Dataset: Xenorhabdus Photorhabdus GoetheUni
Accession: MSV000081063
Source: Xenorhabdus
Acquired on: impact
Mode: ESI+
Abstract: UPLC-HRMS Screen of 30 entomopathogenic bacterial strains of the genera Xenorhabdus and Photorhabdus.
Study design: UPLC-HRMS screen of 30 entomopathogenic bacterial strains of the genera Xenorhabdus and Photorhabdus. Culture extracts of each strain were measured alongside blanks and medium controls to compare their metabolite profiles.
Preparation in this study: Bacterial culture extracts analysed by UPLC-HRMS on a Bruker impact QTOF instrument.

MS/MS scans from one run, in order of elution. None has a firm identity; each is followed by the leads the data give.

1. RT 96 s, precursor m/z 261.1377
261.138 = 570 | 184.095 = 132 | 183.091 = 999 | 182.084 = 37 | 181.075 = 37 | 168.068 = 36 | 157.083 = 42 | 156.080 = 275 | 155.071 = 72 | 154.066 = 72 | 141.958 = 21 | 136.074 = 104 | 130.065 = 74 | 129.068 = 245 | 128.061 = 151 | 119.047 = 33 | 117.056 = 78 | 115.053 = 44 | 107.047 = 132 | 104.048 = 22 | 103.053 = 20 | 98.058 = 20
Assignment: Tentatively 2,5-dibenzylpyrazine, c1ccc(Cc2cnc(Cc3ccccc3)cn2)cc1 or a related isomer (C18H16N2, [M+H]+).
Peaks: 261.138 C18H17N2+ (precursor); 183.091 C12H11N2+ (loss of C6H6); 156.080 C11H10N+ (loss of C7H7N); 130.065 C9H8N+ (loss of C9H9N); 129.068 C10H9+ (loss of C8H8N2); 115.053 C9H7+ (loss of C9H10N2)
Chance of each structure for C18H16N2 [M+H]+: 2,5-dibenzylpyrazine, c1ccc(Cc2cnc(Cc3ccccc3)cn2)cc1 (18%); 4,6-dibenzylpyrimidine, c1ccc(Cc2cc(Cc3ccccc3)ncn2)cc1 (4%); something else (78%)

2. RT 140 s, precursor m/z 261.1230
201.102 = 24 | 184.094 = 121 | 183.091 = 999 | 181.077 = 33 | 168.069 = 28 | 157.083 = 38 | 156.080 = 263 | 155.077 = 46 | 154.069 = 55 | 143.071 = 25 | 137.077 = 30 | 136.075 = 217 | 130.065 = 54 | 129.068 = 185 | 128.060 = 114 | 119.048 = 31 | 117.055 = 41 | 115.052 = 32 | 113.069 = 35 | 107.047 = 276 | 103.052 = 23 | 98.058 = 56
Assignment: Tentatively cyclo(tyrosyl-prolyl), O=C1NC(Cc2ccc(O)cc2)C(=O)N2CCCC12 or a related isomer (C14H16N2O3, [M+H]+).
Peaks: 183.091 C12H11N2+ (loss of C2H6O3); 156.080 C11H10N+ (loss of C3H7NO3); 136.075 C8H10NO+ (loss of C6H7NO2); 130.065 C9H8N+ (loss of C5H9NO3); 129.068 C10H9+ (loss of C4H8N2O3); 107.047 C7H7O+ (loss of C7H10N2O2); 98.058 C5H8NO+ (loss of C9H9NO2)
Chance of each structure for C14H16N2O3 [M+H]+: cyclo(tyrosyl-prolyl), O=C1NC(Cc2ccc(O)cc2)C(=O)N2CCCC12 (65%); O=C1NC2CCCN(C2=O)C1Cc1ccc(O)cc1 (5%); O=C1CN2C(=O)C(CCC2Cc2ccc(O)cc2)N1 (4%); something else (26%)

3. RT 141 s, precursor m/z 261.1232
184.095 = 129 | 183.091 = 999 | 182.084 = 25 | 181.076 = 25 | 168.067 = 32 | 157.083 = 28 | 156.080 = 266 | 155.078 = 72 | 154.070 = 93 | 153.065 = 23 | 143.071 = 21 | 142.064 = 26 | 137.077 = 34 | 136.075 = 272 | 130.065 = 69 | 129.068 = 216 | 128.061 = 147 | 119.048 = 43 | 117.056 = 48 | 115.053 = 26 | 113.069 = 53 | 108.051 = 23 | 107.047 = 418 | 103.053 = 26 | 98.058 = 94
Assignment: Tentatively cyclo(tyrosyl-prolyl), O=C1NC(Cc2ccc(O)cc2)C(=O)N2CCCC12 or a related isomer (C14H16N2O3, [M+H]+).
Peaks: 183.091 C12H11N2+ (loss of C2H6O3); 156.080 C11H10N+ (loss of C3H7NO3); 155.078 C7H11N2O2+ (loss of C7H6O); 136.075 C8H10NO+ (loss of C6H7NO2); 130.065 C9H8N+ (loss of C5H9NO3); 129.068 C10H9+ (loss of C4H8N2O3); 119.048 C8H7O+ (loss of C6H10N2O2); 113.069 C5H9N2O+ (loss of C9H8O2); 107.047 C7H7O+ (loss of C7H10N2O2); 98.058 C5H8NO+ (loss of C9H9NO2)
Chance of each structure for C14H16N2O3 [M+H]+: cyclo(tyrosyl-prolyl), O=C1NC(Cc2ccc(O)cc2)C(=O)N2CCCC12 (65%); O=C1NC2CCCN(C2=O)C1Cc1ccc(O)cc1 (5%); O=C1CN2C(=O)C(CCC2Cc2ccc(O)cc2)N1 (4%); something else (26%)

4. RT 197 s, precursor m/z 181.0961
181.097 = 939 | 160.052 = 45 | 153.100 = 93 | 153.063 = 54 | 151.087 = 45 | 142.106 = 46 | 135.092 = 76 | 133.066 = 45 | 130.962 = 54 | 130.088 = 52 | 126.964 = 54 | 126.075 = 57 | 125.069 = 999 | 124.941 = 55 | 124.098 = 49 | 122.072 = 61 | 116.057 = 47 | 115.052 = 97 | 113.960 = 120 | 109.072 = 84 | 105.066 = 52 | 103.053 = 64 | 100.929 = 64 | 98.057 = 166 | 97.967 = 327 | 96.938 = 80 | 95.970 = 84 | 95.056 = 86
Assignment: Ion formula probably C9H13N2O2+.
Peaks: 181.097 C9H13N2O2+ (precursor); 153.100 C8H13N2O+ (loss of CO); 153.063 C7H9N2O2+ (loss of C2H4); 151.087 C8H11N2O+ (loss of CH2O); 125.069 C6H9N2O+ (loss of C3H4O); 105.066 C3H9N2O2+ (loss of C6H4); 103.053 C8H7+ (loss of CH6N2O2); 98.057 C5H8NO+ (loss of C4H5NO)

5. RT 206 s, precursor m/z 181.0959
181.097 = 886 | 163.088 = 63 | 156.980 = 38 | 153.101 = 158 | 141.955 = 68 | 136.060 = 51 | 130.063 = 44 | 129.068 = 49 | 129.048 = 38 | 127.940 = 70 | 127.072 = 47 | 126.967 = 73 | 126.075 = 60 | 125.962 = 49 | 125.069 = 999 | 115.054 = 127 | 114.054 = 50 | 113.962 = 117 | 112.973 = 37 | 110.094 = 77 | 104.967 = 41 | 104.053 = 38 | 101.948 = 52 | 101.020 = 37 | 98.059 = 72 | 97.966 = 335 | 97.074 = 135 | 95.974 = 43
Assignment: Ion formula probably C9H13N2O2+.
Peaks: 181.097 C9H13N2O2+ (precursor); 153.101 C8H13N2O+ (loss of CO); 125.069 C6H9N2O+ (loss of C3H4O); 114.054 C5H8NO2+ (loss of C4H5N); 110.094 C7H12N+ (loss of C2HNO2); 98.059 C5H8NO+ (loss of C4H5NO); 97.074 C5H9N2+ (loss of C4H4O2)

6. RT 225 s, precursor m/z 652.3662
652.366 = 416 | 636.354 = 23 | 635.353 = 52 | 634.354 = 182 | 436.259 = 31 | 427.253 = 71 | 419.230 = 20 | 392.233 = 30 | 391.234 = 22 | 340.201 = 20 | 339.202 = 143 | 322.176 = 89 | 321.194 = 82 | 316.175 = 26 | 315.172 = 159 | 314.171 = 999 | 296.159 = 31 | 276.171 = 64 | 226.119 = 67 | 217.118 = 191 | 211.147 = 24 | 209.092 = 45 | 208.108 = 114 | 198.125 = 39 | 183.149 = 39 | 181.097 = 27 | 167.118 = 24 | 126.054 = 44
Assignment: Likely formula C30H49N7O9 ([M+H]+, ion C30H50N7O9+). Class: Polypeptides.
Peaks: 652.366 C30H50N7O9+ (precursor); 634.354 C30H48N7O8+ (loss of H2O); 321.194 C21H25N2O+; 226.119 C15H16NO+; 126.054 C6H8NO2+
Chance of each structure for C30H49N7O9 [M+H]+: CC(C)CC(NC(=O)C1CCCN1C(=O)C(N)CCC(N)=O)C(=O)N1CCCC1C(=O)N1CCCC1C(=O)NC(C(=O)O)C(C)O (in silico) (13%); something else (87%)

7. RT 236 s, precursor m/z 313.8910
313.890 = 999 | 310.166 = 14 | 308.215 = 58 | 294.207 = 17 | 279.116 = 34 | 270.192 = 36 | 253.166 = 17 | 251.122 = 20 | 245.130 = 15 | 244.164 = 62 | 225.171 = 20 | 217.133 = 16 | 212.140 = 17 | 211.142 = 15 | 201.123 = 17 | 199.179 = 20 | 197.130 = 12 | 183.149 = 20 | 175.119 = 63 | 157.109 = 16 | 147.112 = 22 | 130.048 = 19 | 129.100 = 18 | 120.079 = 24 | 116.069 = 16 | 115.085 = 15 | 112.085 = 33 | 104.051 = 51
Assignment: No formula scored well. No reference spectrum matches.

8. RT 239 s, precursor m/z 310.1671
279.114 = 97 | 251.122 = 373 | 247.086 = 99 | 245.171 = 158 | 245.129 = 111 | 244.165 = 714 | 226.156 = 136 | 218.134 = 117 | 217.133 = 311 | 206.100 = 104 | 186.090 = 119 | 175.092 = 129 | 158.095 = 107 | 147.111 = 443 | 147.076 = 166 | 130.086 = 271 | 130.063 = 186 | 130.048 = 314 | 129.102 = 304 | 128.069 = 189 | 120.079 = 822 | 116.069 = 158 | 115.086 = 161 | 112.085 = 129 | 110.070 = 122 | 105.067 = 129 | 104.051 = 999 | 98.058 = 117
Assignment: Low-mass fragments fit 116.069 C5H10NO2+, 115.086 C5H11N2O+. No formula scored well. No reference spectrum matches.

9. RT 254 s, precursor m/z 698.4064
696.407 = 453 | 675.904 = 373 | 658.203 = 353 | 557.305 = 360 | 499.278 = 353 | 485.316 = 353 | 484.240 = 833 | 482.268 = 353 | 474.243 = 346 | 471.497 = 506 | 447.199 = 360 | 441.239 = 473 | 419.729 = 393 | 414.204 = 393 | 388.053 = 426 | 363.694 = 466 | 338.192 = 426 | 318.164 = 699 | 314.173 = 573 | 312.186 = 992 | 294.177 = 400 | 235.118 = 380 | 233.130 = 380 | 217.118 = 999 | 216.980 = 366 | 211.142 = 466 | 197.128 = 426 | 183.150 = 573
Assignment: Likely formula C32H55N7O10 ([M+H]+, ion C32H56N7O10+). A better scan would help confirm this.
Peaks: 557.305 C27H45N2O10+ (loss of C5H11N5); 499.278 C22H39N6O7+ (loss of C10H17NO3); 484.240 C21H34N5O8+; 447.199 C24H31O8+; 233.130 C18H17+; 216.980 C4HN4O7+; 211.142 C11H19N2O2+; 197.128 C10H17N2O2+

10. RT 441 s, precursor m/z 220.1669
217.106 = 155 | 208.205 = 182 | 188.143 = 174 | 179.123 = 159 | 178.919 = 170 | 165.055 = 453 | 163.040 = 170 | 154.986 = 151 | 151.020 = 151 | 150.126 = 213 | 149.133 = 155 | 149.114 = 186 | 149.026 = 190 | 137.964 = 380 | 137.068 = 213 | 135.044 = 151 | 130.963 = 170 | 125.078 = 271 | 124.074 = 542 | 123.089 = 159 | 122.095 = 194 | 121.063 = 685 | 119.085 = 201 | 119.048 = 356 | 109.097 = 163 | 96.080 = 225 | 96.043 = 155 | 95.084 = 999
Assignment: Low-mass fragments fit 96.080 C6H10N+. Tentative formulas, best first: C14H22NO+ 0.17. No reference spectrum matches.

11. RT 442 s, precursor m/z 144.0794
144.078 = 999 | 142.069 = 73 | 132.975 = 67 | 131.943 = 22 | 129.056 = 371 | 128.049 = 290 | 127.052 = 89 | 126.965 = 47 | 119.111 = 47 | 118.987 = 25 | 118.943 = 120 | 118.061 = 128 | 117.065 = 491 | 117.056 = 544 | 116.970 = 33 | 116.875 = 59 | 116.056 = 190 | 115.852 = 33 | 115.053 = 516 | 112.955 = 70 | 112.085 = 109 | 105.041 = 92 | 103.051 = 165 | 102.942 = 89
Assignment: The ion is C10H10N+. A better scan would help confirm this.
Peaks: 144.078 C10H10N+ (precursor); 128.049 C9H6N+ (loss of CH4); 127.052 C10H7+ (loss of NH3); 115.053 C9H7+ (loss of CH3N)

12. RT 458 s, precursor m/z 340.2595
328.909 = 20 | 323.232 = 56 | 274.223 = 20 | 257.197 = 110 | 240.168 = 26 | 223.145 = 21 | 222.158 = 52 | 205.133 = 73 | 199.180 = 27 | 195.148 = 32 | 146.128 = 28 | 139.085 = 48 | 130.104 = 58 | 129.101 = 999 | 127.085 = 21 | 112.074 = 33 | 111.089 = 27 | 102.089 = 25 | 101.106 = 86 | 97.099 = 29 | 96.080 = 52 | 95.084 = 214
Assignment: Tentative formulas, best first: C18H34N3O3+ 0.87. If right, neutral C18H33N3O3, [M+H]+. Under C18H34N3O3+: peaks explained: 323.232 C18H31N2O3+, 222.158 C12H20N3O+, 139.085 C7H11N2O+, 129.101 C6H13N2O+, 101.106 C5H13N2+, 96.080 C6H10N+, 95.084 C7H11+. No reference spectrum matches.

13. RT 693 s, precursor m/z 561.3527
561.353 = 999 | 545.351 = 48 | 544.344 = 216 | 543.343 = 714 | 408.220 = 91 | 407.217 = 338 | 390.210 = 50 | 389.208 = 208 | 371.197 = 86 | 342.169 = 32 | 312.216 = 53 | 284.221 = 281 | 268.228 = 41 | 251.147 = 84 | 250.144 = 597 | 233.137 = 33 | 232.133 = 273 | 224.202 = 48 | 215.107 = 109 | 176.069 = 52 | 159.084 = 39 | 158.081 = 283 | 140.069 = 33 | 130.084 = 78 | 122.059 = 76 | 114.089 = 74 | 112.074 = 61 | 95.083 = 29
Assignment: Mass differences fit H2O to 543.343. Tentative formulas, best first: C31H49N2O7+ 0.23. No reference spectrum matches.

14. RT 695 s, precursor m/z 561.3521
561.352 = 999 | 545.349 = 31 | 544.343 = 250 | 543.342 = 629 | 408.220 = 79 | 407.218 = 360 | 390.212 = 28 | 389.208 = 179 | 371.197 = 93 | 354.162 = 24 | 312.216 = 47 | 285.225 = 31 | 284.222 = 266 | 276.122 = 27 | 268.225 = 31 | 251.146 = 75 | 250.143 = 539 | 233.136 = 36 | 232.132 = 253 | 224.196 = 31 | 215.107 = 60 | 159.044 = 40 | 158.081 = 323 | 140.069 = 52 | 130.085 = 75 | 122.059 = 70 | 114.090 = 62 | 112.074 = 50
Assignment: Mass differences fit H2O to 543.342. Tentative formulas, best first: C31H49N2O7+ 0.37. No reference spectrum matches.

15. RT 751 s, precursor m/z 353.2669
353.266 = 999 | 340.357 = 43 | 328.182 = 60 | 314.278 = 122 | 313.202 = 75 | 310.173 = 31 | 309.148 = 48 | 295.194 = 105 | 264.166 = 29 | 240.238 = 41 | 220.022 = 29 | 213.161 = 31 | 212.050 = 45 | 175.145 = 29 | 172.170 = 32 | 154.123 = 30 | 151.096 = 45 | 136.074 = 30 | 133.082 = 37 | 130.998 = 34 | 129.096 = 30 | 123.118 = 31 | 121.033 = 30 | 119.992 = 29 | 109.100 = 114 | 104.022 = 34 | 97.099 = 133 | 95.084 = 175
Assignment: Ion formula probably C19H38NaO4+. This ion alone may not settle the call.
